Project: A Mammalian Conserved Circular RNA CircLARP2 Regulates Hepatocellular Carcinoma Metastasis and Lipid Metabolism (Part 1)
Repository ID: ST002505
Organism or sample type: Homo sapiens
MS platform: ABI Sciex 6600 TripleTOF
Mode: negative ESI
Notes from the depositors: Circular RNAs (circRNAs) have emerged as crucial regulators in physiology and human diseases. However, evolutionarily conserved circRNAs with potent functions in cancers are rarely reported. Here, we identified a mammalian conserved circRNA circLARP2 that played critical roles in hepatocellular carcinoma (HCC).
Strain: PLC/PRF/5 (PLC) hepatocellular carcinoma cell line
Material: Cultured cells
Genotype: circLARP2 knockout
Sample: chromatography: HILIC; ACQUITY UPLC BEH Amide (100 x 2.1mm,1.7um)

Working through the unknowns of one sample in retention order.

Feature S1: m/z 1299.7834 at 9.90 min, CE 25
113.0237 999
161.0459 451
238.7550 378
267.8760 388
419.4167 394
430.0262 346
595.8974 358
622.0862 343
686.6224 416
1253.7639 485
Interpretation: Best ion formula, uncertain: C63H115N2O25-.

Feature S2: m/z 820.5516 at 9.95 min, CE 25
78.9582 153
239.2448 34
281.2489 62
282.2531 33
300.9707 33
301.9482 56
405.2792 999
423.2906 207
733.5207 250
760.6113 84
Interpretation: Tentatively the lipid PS O-40:6 (C46H80NO9P, [M-H]-). Estimated probability 0.53.
Peaks:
- m/z 281.2489 C18H33O2-
- m/z 405.2792 C21H42O5P-
- m/z 423.2906 C28H39O3-
- m/z 733.5207 C43H74O7P- (C3H5NO2 lost)

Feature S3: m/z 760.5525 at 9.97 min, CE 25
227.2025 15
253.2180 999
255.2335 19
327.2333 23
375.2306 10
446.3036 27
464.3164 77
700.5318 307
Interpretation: Tentatively the lipid PC O-32:2 (C40H78NO7P, [M+HCOO]-). Estimated probability 0.56.
Peaks:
- m/z 253.2180 C16H29O2-
- m/z 464.3164 C23H47NO6P-
- m/z 700.5318 C39H75NO7P- (C2H4O2 lost)

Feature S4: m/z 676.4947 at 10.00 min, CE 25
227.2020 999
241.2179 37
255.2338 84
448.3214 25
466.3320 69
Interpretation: C36H71NO8P-; most likely C36H72NO8P as [M-H]-. No structure assigned. Class: Glycerophospholipids. Estimated probability 0.94. The spectrum may be mixed.
Peaks:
- m/z 227.2020 C14H27O2-
- m/z 255.2338 C16H31O2-
- m/z 466.3320 C23H49NO6P-

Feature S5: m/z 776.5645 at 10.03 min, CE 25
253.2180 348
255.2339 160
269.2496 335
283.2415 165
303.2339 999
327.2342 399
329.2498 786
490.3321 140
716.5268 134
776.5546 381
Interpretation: C45H79NO7P-; most likely C45H80NO7P as [M-H]-. No structure assigned. Estimated probability 0.71.
Peaks:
- m/z 253.2180 C16H29O2-
- m/z 255.2339 C16H31O2-
- m/z 269.2496 C17H33O2-
- m/z 303.2339 C20H31O2-
- m/z 327.2342 C22H31O2-
- m/z 329.2498 C22H33O2-
- m/z 490.3321 C25H49NO6P-
- m/z 776.5546 C45H79NO7P- (precursor)

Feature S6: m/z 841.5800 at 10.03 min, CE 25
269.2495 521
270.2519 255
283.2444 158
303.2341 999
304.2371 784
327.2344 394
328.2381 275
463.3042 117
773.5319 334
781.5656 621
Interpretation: Ion formula C46H83NO10P-; adduct and structure open. Class: Glycerophospholipids. What was isolated is the M+1 isotope of that ion. Estimated probability 0.92.

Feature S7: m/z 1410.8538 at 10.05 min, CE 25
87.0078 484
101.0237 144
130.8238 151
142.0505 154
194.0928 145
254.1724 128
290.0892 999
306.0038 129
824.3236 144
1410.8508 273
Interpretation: Best ion formula, uncertain: C69H124N3O26-. Estimated probability 0.51.
Peaks:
- m/z 142.0505 C6H8NO3-
- m/z 254.1724 C9H24N3O5-
- m/z 290.0892 C11H16NO8-
- m/z 1410.8508 C69H124N3O26- (precursor)
Chance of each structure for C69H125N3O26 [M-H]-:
- GM2 d18:1/20:0, CCCCCCCCCCCCCC=CC(O)C(COC1OC(CO)C(OC2OC(CO)C(OC3OC(CO)C(O)C(O)C3NC(C)=O)C(OC3(C(=O)O)CC(O)C(NC(C)=O)C(C(O)C(O)CO)O3)C2O)C(O)C1O)NC(=O)CCCCCCCCCCCCCCCCCCC: 0.34
- GM2 d20:1/18:0, CCCCCCCCCCCCCCCC=CC(O)C(COC1OC(CO)C(OC2OC(CO)C(OC3OC(CO)C(O)C(O)C3NC(C)=O)C(OC3(C(=O)O)CC(O)C(NC(C)=O)C(C(O)C(O)CO)O3)C2O)C(O)C1O)NC(=O)CCCCCCCCCCCCCCCCC: 0.04
- none of these: 0.62

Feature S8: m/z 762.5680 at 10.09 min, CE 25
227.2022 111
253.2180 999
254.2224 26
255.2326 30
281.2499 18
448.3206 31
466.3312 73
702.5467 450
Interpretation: Tentatively the lipid PC O-32:1 (C40H80NO7P, [M+HCOO]-). Estimated probability 0.67.
Peaks:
- m/z 227.2022 C14H27O2-
- m/z 253.2180 C16H29O2-
- m/z 466.3312 C23H49NO6P-
- m/z 702.5467 C39H77NO7P- (C2H4O2 lost)

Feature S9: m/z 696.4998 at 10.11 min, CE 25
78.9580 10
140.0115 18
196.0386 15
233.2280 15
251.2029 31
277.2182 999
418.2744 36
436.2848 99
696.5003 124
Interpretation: C39H71NO7P-; most likely C39H72NO7P as [M-H]-. No structure assigned. Class: Glycerophospholipids. Estimated probability 1.00.
Peaks:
- m/z 277.2182 C18H29O2-
- m/z 436.2848 C21H43NO6P-
- m/z 696.5003 C39H71NO7P- (precursor)

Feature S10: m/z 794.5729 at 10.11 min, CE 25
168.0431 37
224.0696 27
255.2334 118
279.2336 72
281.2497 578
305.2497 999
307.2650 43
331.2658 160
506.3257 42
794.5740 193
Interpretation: C45H81NO8P-; most likely C45H82NO8P as [M-H]-. No structure assigned. Class: Glycerophospholipids. Estimated probability 0.99.
Peaks:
- m/z 255.2334 C16H31O2-
- m/z 279.2336 C18H31O2-
- m/z 281.2497 C18H33O2-
- m/z 305.2497 C20H33O2-
- m/z 307.2650 C20H35O2-
- m/z 331.2658 C22H35O2-
- m/z 506.3257 C25H49NO7P-
- m/z 794.5740 C45H81NO8P- (precursor)
Chance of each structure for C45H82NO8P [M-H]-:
- PE-NMe2(20:3(5Z,8Z,11Z)/18:1(11Z)), CCCCCCC=CCCCCCCCCCC(=O)OC(COC(=O)CCCC=CCC=CCC=CCCCCCCCC)COP(=O)(O)OCCN(C)C: 0.20
- PE-NMe2(18:1(11Z)/20:3(8Z,11Z,14Z)), CCCCCC=CCC=CCC=CCCCCCCC(=O)OC(COC(=O)CCCCCCCCCC=CCCCCCC)COP(=O)(O)OCCN(C)C: 0.16
- none of these: 0.64

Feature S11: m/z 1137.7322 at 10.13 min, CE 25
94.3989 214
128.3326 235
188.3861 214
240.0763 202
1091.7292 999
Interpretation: Best ion formula, uncertain: C57H105N2O20-. A better scan would help confirm this.

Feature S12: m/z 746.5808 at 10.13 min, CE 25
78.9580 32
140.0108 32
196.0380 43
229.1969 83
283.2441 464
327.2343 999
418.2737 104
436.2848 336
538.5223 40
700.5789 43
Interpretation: Best ion formula, uncertain: C41H80NO10-. Estimated probability 0.69. The spectrum may be mixed.
Peaks:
- m/z 229.1969 C17H25-
- m/z 283.2441 C21H31-
- m/z 327.2343 C22H31O2-
- m/z 538.5223 C34H68NO3-

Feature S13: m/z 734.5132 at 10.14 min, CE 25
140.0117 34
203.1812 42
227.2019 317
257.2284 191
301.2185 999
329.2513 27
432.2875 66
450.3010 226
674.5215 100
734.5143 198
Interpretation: Best ion formula, uncertain: C42H73NO7P-.
Peaks:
- m/z 203.1812 C15H23-
- m/z 227.2019 C14H27O2-
- m/z 257.2284 C19H29-
- m/z 301.2185 C20H29O2-
- m/z 450.3010 C22H45NO6P-
- m/z 734.5143 C42H73NO7P- (precursor)

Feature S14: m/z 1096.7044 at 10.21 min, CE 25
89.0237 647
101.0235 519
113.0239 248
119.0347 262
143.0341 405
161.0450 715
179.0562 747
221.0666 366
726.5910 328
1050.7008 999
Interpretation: Ion formula C55H102NO20-; adduct and structure open.

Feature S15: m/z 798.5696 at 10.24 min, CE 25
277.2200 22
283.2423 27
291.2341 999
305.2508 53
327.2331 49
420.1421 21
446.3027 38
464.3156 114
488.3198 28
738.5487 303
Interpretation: Best ion formula, uncertain: C44H81NO9P-. Estimated probability 0.44.
Peaks:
- m/z 291.2341 C19H31O2-
- m/z 327.2331 C22H31O2-
- m/z 464.3156 C23H47NO6P-
